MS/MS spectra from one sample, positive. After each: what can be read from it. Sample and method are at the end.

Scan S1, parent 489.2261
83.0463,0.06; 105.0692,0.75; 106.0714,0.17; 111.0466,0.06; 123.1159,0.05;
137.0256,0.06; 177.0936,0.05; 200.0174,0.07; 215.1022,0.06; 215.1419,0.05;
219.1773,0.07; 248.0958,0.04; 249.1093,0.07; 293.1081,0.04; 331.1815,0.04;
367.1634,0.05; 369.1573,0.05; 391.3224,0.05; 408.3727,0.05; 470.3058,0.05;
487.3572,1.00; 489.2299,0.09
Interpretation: Best ion formula, uncertain: C30H33O6+. Another ion of the same compound would help confirm this. Some main peaks are unassigned, so the spectrum may be mixed. Eluted at 6.9 min.

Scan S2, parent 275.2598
85.1021,0.10 C6H13+; 89.0607,0.15; 97.0997,0.04; 105.0716,0.10; 107.0695,1.00 C4H11O3+;
113.1327,0.08 C8H17+; 169.1920,0.08; 213.2216,0.07 C14H29O+ loss of C2H6O2; 275.2577,0.42 C16H35O3+ (precursor)
Interpretation: [M+H]+ of C16H34O3; probably 2-(2-dodecoxyethoxy)ethanol, CCCCCCCCCCCCOCCOCCO or a near isomer. Likely class: Organooxygen compounds. Eluted at 6.6 min.
Candidates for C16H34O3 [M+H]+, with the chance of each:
- 2-(2-dodecoxyethoxy)ethanol, CCCCCCCCCCCCOCCOCCO: 0.79
- other: 0.21

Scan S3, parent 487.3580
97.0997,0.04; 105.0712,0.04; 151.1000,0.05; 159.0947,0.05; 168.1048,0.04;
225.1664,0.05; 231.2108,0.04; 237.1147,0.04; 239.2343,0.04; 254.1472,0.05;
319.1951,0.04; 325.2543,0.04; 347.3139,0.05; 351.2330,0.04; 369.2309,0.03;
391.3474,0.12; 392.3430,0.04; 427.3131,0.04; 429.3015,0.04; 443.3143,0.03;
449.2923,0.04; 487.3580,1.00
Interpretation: Best ion formula, uncertain: C25H52NaO7+. Another ion of the same compound would help confirm this. Eluted at 6.8 min.

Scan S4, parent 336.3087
89.0636,0.08; 111.1156,0.07 C8H15+; 151.0969,0.24 C6H15O4+; 275.2550,0.04; 297.2422,0.07;
302.2783,0.07; 317.2575,0.05; 319.2844,1.00 C18H39O4+ loss of NH3; 320.2874,0.21; 323.8128,0.03
Interpretation: Best ion formula, uncertain: C18H42NO4+. A better scan would help confirm this. Eluted at 6.7 min.
Candidates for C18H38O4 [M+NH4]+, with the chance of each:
- Triethylene Glycol Monododecyl Ether, CCCCCCCCCCCCOCCOCCOCCO: 0.10
- other: 0.90

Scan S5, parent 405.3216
88.0438,0.04; 95.0815,0.07; 103.0349,0.05; 130.0592,0.04; 131.0702,0.11 C6H11O3+;
137.1340,0.07; 149.0272,0.04; 149.0789,0.05; 186.9831,0.04; 204.1806,0.05;
221.2210,0.04; 239.2360,0.31 C16H31O+; 257.2460,0.04; 277.2144,0.04; 279.2348,0.05;
293.2156,0.05; 313.2788,1.00; 314.2834,0.10; 387.3106,0.82 C22H43O5+ loss of H2O; 388.3178,0.29;
389.3245,0.03; 403.2870,0.08
Interpretation: Likely formula C22H44O6 ([M+H]+, ion C22H45O6+). A better scan would help confirm this. Eluted at 6.8 min.
Candidates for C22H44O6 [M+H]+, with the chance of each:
- [3-(2,3-dihydroxypropoxy)-2-hydroxypropyl] hexadecanoate, CCCCCCCCCCCCCCCC(=O)OCC(O)COCC(O)CO: 0.24
- [2-(2,3-dihydroxypropoxy)-3-hydroxypropyl] hexadecanoate, CCCCCCCCCCCCCCCC(=O)OCC(CO)OCC(O)CO: 0.05
- CC(C)CCCCCCCCCCCCC(=O)OCC(O)COCC(O)CO: 0.03
- other: 0.68

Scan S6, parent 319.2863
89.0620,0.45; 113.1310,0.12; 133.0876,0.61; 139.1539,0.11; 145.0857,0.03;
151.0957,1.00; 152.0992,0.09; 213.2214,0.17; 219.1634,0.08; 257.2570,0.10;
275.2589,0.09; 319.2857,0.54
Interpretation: Composition C18H39O4+; not identified further. A better scan would help confirm this. Eluted at 6.6 min.

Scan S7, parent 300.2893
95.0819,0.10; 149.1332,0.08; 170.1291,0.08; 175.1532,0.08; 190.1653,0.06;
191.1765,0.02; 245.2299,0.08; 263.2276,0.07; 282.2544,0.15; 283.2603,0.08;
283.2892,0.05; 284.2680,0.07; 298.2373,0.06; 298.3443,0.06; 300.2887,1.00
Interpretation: Composition C18H38NO2+; not identified further. Eluted at 6.7 min.

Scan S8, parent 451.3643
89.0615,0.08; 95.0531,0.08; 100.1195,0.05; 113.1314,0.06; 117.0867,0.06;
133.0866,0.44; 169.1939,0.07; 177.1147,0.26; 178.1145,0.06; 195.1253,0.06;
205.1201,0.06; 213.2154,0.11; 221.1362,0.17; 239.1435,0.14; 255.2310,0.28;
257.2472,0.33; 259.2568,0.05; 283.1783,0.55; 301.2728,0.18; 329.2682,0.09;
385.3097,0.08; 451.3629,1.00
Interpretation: Composition C24H51O7+; not identified further. A better scan would help confirm this. Eluted at 6.6 min.

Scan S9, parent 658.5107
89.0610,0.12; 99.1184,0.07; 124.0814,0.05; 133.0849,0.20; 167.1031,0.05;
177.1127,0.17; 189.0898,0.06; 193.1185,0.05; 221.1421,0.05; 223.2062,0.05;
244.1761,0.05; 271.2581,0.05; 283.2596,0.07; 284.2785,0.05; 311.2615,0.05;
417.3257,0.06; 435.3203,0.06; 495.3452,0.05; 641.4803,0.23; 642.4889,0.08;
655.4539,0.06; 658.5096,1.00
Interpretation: Best ion formula, uncertain: C33H72NO11+. A better scan would help confirm this. Eluted at 6.8 min.

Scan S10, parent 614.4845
87.0438,0.03 C4H7O2+; 89.0608,0.10 C4H9O2+; 126.0643,0.03; 133.0875,0.18; 177.1113,0.14 C8H17O4+;
201.1605,0.03; 227.2365,0.04 C15H31O+; 265.1609,0.03; 283.1734,0.04 C12H27O7+; 311.2429,0.03;
315.2820,0.05; 316.2902,0.03; 327.2069,0.04; 415.2541,0.04 C18H39O10+; 438.3508,0.03;
543.3716,0.03; 597.4561,0.17 C31H65O10+ loss of NH3; 598.4561,0.11 C30H64NO10+ loss of CH4; 599.4708,0.04; 612.3835,0.03;
612.4231,0.03; 614.4829,1.00 C31H68NO10+ (precursor)
Interpretation: Best ion formula, uncertain: C31H68NO10+. Eluted at 6.9 min.

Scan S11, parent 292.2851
89.0625,0.18; 93.0689,0.11 C7H9+; 107.0704,0.51 C4H11O3+; 165.1213,0.13; 203.0527,0.15;
275.2599,1.00 C16H35O3+ loss of NH3; 276.2596,0.10
Interpretation: Tentatively 2-(2-dodecoxyethoxy)ethanol, CCCCCCCCCCCCOCCOCCO or a related isomer (C16H34O3, [M+NH4]+). Eluted at 6.6 min.
Candidates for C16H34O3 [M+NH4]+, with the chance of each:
- 2-(2-dodecoxyethoxy)ethanol, CCCCCCCCCCCCOCCOCCO: 0.68
- other: 0.32

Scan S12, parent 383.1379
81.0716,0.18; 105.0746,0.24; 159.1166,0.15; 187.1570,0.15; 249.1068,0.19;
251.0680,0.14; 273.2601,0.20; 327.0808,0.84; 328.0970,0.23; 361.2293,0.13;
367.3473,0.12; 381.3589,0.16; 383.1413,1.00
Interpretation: Best ion formula, uncertain: C22H24O4P+. A better scan would help confirm this. Eluted at 6.8 min.

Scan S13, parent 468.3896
89.0601,0.12; 133.0860,0.10; 144.0933,0.03; 169.1916,0.08; 177.1137,0.10;
193.0956,0.03; 195.0654,0.03; 195.1213,0.03; 221.1417,0.04; 257.2506,0.05;
265.1613,0.04; 283.1761,0.13 C12H27O7+; 284.1791,0.05; 291.1925,0.03; 301.2719,0.04;
302.2780,0.03; 367.3075,0.03; 407.3262,0.06; 451.3639,1.00 C24H51O7+ loss of NH3; 452.3646,0.29;
453.3647,0.04; 468.3912,0.36 C24H54NO7+ (precursor)
Interpretation: Tentatively Hexaethylene glycol monododecyl ether, CCCCCCCCCCCCOCCOCCOCCOCCOCCOCCO or a related isomer (C24H50O7, [M+NH4]+). Likely class: Organooxygen compounds. Eluted at 6.6 min.
Candidates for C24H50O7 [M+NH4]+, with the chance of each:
- Hexaethylene glycol monododecyl ether, CCCCCCCCCCCCOCCOCCOCCOCCOCCOCCO: 0.68
- other: 0.32

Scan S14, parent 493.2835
113.0610,0.07; 133.1021,0.05 C10H13+; 137.0994,0.06; 137.1372,0.05; 165.1265,0.06 C11H17O+;
175.0991,0.09; 223.0918,0.05; 227.2373,0.05 C15H31O+; 237.2026,0.05; 243.1734,0.05;
251.1919,0.05; 280.2226,0.06; 282.2323,0.07; 283.2678,0.08; 301.1008,0.05;
311.2277,0.06; 335.1904,0.07 C16H31O5S+; 413.3237,1.00 C22H46NaO5+ loss of SO3; 414.3245,0.45; 415.3266,0.10;
475.3214,0.05; 493.2778,0.21 C22H46NaO8S+ (precursor)
Interpretation: Best ion formula, uncertain: C22H46NaO8S+. A better scan would help confirm this. Eluted at 6.8 min.
Candidates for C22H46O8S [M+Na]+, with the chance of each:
- CCCCCCCCCCCCCCOCCOCCOCCOCCOS(=O)(=O)O: 0.27
- other: 0.73

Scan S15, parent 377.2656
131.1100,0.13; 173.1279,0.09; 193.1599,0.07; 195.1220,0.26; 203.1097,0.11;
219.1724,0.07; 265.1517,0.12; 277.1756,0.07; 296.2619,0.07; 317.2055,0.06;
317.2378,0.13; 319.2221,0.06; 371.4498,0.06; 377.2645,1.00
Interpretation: Best ion formula, uncertain: C21H38NaO4+. Eluted at 6.8 min.

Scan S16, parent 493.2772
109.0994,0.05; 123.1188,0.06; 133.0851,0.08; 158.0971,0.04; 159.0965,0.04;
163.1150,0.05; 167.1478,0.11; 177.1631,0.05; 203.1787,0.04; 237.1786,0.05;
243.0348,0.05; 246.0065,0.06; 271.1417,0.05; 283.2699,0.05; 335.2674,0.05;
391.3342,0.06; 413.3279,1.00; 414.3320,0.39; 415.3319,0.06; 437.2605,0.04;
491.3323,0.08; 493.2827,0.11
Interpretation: Best ion formula, uncertain: C22H46NaO8S+. A better scan would help confirm this. Some main peaks are unassigned, so the spectrum may be mixed. Eluted at 6.8 min.

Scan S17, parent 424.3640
89.0604,0.03; 133.0860,0.07; 177.1140,0.11; 195.1259,0.03; 200.1521,0.02;
239.1474,0.13 C10H23O6+; 257.2468,0.05; 292.2200,0.03; 301.2841,0.03; 302.2773,0.03;
407.3365,1.00 C22H47O6+ loss of NH3; 408.3395,0.24; 409.3415,0.03; 424.3654,0.16 C22H50NO6+ (precursor)
Interpretation: [M+NH4]+ of C22H46O6; probably Laureth-5, CCCCCCCCCCCCOCCOCCOCCOCCOCCO or a near isomer. Likely class: Organooxygen compounds. Eluted at 6.6 min.
Candidates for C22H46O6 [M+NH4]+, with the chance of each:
- Laureth-5, CCCCCCCCCCCCOCCOCCOCCOCCOCCO: 0.79
- CCCCCCCCC(C)CCOCCOCCOCCOCCOCCO: 0.03
- other: 0.18

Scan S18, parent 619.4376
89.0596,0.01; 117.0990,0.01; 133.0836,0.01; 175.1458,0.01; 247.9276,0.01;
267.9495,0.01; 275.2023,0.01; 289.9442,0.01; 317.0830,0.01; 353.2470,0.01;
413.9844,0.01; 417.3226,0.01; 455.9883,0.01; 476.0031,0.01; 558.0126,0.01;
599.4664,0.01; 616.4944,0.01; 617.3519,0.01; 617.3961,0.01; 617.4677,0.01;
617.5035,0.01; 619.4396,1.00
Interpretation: Best ion formula, uncertain: C31H64NaO10+. Another ion of the same compound would help confirm this. Eluted at 6.9 min.

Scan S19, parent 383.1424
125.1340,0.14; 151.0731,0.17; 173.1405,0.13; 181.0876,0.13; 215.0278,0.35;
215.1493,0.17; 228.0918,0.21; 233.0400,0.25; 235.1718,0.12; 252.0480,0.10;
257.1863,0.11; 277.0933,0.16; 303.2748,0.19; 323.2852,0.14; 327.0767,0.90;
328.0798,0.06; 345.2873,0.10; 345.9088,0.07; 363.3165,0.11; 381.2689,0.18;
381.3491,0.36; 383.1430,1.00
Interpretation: Best ion formula, uncertain: C22H24O4P+. A better scan would help confirm this. Eluted at 6.8 min.

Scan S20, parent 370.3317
88.0766,0.06 C4H10NO+; 95.0877,0.03; 97.0974,0.01; 106.0866,0.48 C4H12NO2+; 165.1402,0.03;
185.1370,0.03; 245.0768,0.03; 247.0930,0.03; 255.1850,0.03; 309.2830,0.02;
326.3287,0.02; 352.3281,0.02; 353.3762,0.02; 354.3152,0.01; 367.4138,0.03;
368.3412,0.03; 370.3304,1.00 C22H44NO3+ (precursor)
Interpretation: Composition C22H44NO3+; not identified further. A better scan would help confirm this. Eluted at 6.8 min.

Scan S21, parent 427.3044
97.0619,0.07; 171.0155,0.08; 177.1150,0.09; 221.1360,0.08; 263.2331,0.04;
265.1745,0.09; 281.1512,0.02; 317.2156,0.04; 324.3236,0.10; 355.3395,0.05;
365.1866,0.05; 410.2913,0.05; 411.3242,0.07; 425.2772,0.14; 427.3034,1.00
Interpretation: Best ion formula, uncertain: C22H44NaO6+. Another ion of the same compound would help confirm this. Eluted at 6.8 min.

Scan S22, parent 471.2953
93.0715,0.11; 103.0475,0.12; 104.0453,0.10; 105.0710,0.11 C8H9+; 133.0944,0.13;
165.1190,0.09; 195.1238,0.26 C8H19O5+; 215.1253,0.09; 231.1805,0.08; 244.2138,0.08;
271.2781,0.10; 273.2169,0.07; 295.1583,0.08 C13H27O5S+; 303.1851,0.07; 326.2380,0.09;
341.2084,0.08; 391.3420,1.00 C22H47O5+ loss of SO3; 392.3465,0.40; 415.3258,0.10; 450.3123,0.08;
469.3511,0.17; 469.3906,0.10
Interpretation: Best ion formula, uncertain: C22H47O8S+. A better scan would help confirm this. Eluted at 6.8 min.
Candidates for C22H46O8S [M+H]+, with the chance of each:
- CCCCCCCCCCCCCCOCCOCCOCCOCCOS(=O)(=O)O: 0.27
- CCCCCCCCCCCCOCCOCCOCCOCC(CC)OS(=O)(=O)O: 0.09
- CCCCCCCCCCOCCCOCCCOCCCOCCCOS(=O)(=O)O: 0.04
- other: 0.60

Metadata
Source: Homo sapiens
Instrument: maXis
Study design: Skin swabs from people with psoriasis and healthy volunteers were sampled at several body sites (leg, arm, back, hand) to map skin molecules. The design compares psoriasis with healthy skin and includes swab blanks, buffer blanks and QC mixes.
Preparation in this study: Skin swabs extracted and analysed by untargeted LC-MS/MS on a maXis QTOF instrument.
Clinical group: psoriasis
Material: skin swab
Dataset: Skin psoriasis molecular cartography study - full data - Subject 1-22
Tags: Skin, Psoriasis
